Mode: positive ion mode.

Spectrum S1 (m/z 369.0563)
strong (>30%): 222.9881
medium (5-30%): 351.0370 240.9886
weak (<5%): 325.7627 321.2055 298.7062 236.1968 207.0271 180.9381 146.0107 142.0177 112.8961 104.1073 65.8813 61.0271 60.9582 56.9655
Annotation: Likely inorganic or metal-containing ion. This scan alone may not settle the call. Estimated probability 0.78. Retention time: 2.1 min.

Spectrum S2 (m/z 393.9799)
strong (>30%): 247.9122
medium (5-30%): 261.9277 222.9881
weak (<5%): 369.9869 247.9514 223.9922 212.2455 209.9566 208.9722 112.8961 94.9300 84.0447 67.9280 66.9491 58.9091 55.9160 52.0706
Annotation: Likely inorganic or metal-containing ion. Estimated probability 0.80. Retention time: 2.1 min.

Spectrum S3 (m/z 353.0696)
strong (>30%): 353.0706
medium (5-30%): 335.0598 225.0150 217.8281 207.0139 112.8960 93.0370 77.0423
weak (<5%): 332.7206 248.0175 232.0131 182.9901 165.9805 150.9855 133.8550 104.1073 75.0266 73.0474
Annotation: Precursor loses H2O to 335.0598, C6H10O4 to 207.0139. By mass alone: 104.1073 C5H14NO+. Commonly read as 104.1073 (choline), though other structures fit. Retention time: 2.2 min.

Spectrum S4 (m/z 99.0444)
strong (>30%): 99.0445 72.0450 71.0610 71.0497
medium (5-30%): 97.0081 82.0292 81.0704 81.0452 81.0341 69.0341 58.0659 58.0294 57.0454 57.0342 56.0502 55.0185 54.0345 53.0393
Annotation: Ion C5H7O2+, likely [M+H]+ of C5H6O2; structure open. Retention time: 2.2 min.

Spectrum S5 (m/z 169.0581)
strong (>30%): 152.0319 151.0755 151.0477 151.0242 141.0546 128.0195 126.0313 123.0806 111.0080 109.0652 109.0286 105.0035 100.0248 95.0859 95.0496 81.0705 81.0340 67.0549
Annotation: Ion formula C5H10N2NaO3+; adduct and structure open. This scan alone may not settle the call. Retention time: 2.3 min.

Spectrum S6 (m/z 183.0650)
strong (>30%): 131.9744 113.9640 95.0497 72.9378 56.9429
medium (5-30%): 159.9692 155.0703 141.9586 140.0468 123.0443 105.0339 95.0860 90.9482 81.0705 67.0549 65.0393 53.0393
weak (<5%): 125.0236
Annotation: Ion formula C9H11O4+; adduct and structure open. Much of the strong signal is not assigned to this ion. Retention time: 2.3 min.

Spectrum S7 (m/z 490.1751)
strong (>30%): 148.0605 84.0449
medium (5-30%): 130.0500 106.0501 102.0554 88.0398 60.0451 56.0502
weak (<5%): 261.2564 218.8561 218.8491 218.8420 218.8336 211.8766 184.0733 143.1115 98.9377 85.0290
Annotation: By mass alone: 130.0500 C5H8NO3+, 106.0501 C3H8NO3+, 102.0554 C4H8NO2+, 88.0398 C3H6NO2+, 84.0449 C4H6NO+, 60.0451 C2H6NO+, 56.0502 C3H6N+. Commonly read as 84.0449 (glutamate or glutamine fragment), though other structures fit. Ranked ion formulas (unconfirmed): C17H32NO15+ (81% of fragment height); C21H34NO8P2+ (81% of fragment height); C30H24N3O4+ (81% of fragment height). Retention time: 2.4 min.

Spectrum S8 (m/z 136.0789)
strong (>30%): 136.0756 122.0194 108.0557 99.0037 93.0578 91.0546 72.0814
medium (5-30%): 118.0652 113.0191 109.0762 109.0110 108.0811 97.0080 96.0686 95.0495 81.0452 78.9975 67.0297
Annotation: Ion formula probably C5H14NOS+. Retention time: 2.5 min.

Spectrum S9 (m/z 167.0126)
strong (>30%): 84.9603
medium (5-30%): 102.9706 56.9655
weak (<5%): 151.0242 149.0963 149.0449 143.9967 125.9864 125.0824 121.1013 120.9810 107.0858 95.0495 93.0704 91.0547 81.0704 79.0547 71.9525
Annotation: Probably not a sample metabolite as such: calcium adduct ion, CaC5H7N2O2+. Estimated probability 0.75. Retention time: 2.5 min.

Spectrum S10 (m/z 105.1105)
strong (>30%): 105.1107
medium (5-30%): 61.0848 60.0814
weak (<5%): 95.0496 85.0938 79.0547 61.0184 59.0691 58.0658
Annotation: Precursor loses C2H6O to 59.0691. Retention time: 2.5 min.

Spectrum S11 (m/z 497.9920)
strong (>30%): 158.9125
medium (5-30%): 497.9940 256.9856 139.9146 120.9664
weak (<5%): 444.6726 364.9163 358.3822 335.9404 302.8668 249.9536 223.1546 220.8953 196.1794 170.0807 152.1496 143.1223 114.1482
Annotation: Ion formula probably C12H22KNNaO10S3+. Another ion of the same compound would help confirm this. Much of the strong signal is not assigned to this ion. Retention time: 2.7 min.

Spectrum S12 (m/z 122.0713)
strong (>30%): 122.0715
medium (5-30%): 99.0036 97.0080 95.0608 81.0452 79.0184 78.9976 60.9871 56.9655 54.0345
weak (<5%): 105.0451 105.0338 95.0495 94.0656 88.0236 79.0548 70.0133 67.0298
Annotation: Ion formula probably C6H8N3+. This spectrum alone may not be enough to confirm it. Retention time: 2.7 min.

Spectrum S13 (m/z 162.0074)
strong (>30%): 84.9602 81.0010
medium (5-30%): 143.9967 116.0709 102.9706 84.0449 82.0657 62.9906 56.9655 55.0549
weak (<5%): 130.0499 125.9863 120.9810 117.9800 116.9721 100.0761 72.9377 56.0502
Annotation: Probably not a sample metabolite as such: calcium adduct ion, CaC3H8NO4+. Estimated probability 0.66. Retention time: 3.0 min.

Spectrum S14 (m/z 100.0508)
strong (>30%): 100.0509 [C3H6N3O+ precursor] 83.0245 [C3H3N2O+ (loss of NH3)] 57.0454 [C2H5N2+ (loss of HNCO)]
medium (5-30%): 83.0860 83.0133 82.0656 72.0813 72.0450 58.0657 55.0549 55.0185
weak (<5%): 86.1071 82.0293 73.0403 [C2H5N2O+ (loss of HCN)] 58.0407 57.0705 56.0501 56.0138 [C2H2NO+ (loss of CH4N2)]
Annotation: Ion formula probably C3H6N3O+. Estimated probability 0.80. Retention time: 3.1 min.

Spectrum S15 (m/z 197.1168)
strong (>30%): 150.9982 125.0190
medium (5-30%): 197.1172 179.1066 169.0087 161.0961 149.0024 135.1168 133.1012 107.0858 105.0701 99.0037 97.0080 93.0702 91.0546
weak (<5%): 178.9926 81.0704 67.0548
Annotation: Ion C11H17O3+, likely [M+H]+ of C11H16O3; structure open. Much of the strong signal is not assigned to this ion. Retention time: 3.1 min.

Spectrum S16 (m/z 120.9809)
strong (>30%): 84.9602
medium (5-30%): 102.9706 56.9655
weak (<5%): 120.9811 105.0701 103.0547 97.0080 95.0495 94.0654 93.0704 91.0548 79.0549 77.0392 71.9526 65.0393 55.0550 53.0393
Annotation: Likely inorganic or metal-containing ion. Estimated probability 0.80. Retention time: 3.1 min.

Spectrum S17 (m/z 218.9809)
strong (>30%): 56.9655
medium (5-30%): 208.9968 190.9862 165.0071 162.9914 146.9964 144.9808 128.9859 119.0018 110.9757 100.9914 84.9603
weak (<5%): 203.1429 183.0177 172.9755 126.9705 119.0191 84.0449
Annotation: Probably not a sample metabolite as such: calcium adduct ion, CaC5H7O7+. Estimated probability 0.85. Retention time: 3.2 min.

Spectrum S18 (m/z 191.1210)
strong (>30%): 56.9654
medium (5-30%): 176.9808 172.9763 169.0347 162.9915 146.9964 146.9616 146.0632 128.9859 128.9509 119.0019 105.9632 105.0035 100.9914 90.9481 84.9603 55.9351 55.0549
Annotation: Precursor loses C2H7N to 146.0632. By mass alone: 55.0549 C4H7+. Retention time: 3.3 min.

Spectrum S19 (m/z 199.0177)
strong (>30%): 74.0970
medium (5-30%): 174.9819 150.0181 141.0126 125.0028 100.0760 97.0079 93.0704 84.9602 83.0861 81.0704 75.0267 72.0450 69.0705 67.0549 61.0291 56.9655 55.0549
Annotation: By mass alone: 72.0450 C3H6NO+, 67.0549 C5H7+, 61.0291 C2H5O2+, 55.0549 C4H7+. Retention time: 3.4 min.

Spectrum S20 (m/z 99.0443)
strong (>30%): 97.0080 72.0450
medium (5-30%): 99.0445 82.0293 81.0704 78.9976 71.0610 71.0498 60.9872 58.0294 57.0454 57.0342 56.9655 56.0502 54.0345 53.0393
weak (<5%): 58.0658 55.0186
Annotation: Ion formula probably C5H7O2+. This scan alone may not settle the call. Much of the strong signal is not assigned to this ion. Retention time: 3.4 min.

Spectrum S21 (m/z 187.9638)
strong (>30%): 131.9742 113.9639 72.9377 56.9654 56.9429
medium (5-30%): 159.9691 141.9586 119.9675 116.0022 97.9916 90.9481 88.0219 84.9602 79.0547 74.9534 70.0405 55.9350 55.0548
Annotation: Likely inorganic or metal-containing ion. Estimated probability 0.80. Retention time: 3.4 min.

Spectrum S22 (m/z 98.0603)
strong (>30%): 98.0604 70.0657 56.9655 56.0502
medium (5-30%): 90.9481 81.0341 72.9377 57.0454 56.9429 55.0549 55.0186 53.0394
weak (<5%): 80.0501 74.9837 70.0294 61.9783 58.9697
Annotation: Ion formula probably C5H8NO+. This scan alone may not settle the call. Retention time: 3.6 min.

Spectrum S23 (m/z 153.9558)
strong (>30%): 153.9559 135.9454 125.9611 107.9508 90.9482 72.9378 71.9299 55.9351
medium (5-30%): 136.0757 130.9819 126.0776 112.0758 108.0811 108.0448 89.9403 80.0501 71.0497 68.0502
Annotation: Likely inorganic or metal-containing ion. Estimated probability 0.80. Retention time: 3.7 min.

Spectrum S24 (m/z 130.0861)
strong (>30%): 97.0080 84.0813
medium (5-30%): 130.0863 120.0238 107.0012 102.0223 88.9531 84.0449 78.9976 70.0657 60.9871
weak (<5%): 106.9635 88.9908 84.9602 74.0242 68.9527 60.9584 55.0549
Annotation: Ion formula probably C6H12NO2+. Much of the strong signal is not assigned to this ion. Retention time: 3.7 min.

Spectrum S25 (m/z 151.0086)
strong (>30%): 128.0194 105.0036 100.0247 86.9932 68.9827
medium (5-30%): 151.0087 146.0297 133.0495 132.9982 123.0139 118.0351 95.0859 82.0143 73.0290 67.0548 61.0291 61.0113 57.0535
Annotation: Probably not a sample metabolite as such: magnesium adduct ion, MgC3H6NO3Na+. This scan alone may not settle the call. Estimated probability 0.80. Retention time: 3.7 min.

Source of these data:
Source: Arabidopsis thaliana
Acquired on: Q Exactive
Genotype: wild type (Col)
Setting: ambient light
Treatment: wounding
Method: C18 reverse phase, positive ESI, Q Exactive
Time: 6 h after wounding
Material: leaves
Extract: methanol-water (1:1)
Data set: Athaliana WT mutant 0-6h positive mode
MassIVE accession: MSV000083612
